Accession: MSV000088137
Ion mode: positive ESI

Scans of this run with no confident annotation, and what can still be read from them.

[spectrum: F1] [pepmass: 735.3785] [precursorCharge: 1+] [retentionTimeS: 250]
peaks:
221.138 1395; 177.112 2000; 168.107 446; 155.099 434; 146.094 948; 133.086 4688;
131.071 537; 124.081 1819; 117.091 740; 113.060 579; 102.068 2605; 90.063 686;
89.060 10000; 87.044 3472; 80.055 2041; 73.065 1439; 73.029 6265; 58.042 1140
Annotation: Fragments with one fitting formula: 133.086 C6H13O3+, 131.071 C6H11O3+, 117.091 C6H13O2+, 113.060 C6H9O2+, 89.060 C4H9O2+, 87.044 C4H7O2+, 73.065 C4H9O+, 73.029 C3H5O2+. Possible markers: 133.086 (polyethylene glycol unit), 89.060 (polyethylene glycol unit).

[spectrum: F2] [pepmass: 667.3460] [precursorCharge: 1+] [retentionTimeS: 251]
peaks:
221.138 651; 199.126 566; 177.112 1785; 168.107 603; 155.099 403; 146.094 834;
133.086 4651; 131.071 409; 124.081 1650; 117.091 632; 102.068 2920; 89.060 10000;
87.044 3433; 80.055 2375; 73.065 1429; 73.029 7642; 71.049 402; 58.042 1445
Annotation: Fragments with one fitting formula: 133.086 C6H13O3+, 117.091 C6H13O2+, 89.060 C4H9O2+, 87.044 C4H7O2+, 73.065 C4H9O+, 73.029 C3H5O2+. Possible markers: 133.086 (polyethylene glycol unit), 89.060 (polyethylene glycol unit).

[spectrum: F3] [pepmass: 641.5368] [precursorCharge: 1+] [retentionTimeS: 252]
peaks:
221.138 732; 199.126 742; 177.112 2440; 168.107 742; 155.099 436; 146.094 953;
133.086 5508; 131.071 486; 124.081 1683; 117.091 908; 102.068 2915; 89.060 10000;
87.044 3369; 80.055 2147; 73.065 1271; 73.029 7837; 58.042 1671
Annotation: Fragments with one fitting formula: 133.086 C6H13O3+, 117.091 C6H13O2+, 89.060 C4H9O2+, 87.044 C4H7O2+, 73.065 C4H9O+, 73.029 C3H5O2+. Possible markers: 133.086 (polyethylene glycol unit), 89.060 (polyethylene glycol unit).

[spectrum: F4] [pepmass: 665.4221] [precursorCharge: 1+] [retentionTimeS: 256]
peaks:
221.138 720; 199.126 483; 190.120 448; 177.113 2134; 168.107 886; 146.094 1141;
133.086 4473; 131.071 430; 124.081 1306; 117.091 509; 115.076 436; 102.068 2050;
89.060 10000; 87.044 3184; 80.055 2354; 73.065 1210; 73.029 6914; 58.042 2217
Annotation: Fragments with one fitting formula: 133.086 C6H13O3+, 117.091 C6H13O2+, 89.060 C4H9O2+, 87.044 C4H7O2+, 73.065 C4H9O+, 73.029 C3H5O2+. Possible markers: 133.086 (polyethylene glycol unit), 89.060 (polyethylene glycol unit).

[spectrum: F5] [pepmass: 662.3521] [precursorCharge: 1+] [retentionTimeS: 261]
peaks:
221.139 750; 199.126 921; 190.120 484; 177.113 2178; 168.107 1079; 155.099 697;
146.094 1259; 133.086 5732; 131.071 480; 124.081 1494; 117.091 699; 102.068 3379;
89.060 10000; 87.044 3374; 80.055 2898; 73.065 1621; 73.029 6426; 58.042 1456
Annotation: Fragments with one fitting formula: 133.086 C6H13O3+, 117.091 C6H13O2+, 89.060 C4H9O2+, 87.044 C4H7O2+, 73.065 C4H9O+, 73.029 C3H5O2+. Possible markers: 133.086 (polyethylene glycol unit), 89.060 (polyethylene glycol unit).

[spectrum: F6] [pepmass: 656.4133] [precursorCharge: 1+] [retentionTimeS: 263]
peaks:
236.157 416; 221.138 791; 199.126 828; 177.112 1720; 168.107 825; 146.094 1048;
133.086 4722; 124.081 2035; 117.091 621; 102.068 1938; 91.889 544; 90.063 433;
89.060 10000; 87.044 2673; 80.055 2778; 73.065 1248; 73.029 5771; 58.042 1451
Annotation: Fragments with one fitting formula: 133.086 C6H13O3+, 117.091 C6H13O2+, 89.060 C4H9O2+, 87.044 C4H7O2+, 73.065 C4H9O+, 73.029 C3H5O2+. Possible markers: 133.086 (polyethylene glycol unit), 89.060 (polyethylene glycol unit).

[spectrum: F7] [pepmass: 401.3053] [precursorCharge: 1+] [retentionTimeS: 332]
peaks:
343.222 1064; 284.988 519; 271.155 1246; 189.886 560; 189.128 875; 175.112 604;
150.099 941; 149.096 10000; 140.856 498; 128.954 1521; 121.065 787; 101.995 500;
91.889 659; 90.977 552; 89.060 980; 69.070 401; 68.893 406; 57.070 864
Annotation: C26H41O3+; most likely C26H40O3 as [M+H]+. No structure assigned. (p = 0.81).
Structure candidates for C26H40O3 [M+H]+, most likely first: CC(=CCCC1(C)CCc2c(C)cc(C)c(C)c2O1)CCCC(C)CCC(=O)O (in silico) (0.10); other (0.90)
Annotated peaks: m/z 57.070 C4H9+; m/z 69.070 C5H9+; m/z 121.065 C8H9O+; m/z 149.096 C10H13O+; m/z 175.112 C12H15O+; m/z 189.128 C13H17O+

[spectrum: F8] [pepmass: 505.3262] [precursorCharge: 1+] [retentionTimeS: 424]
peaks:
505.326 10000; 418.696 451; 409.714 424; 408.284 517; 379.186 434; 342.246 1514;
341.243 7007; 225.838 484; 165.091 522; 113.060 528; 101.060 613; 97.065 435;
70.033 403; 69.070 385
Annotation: Fragments with one fitting formula: 165.091 C10H13O2+, 113.060 C6H9O2+, 101.060 C5H9O2+, 97.065 C6H9O+, 69.070 C5H9+.

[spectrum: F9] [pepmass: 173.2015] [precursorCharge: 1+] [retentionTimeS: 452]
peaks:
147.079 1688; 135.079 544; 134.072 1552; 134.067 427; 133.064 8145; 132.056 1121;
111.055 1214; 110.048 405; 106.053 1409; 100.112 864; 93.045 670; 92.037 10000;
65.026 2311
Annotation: Best ion formula, uncertain: C10H25N2+. Much of the strong signal is not assigned to this ion.
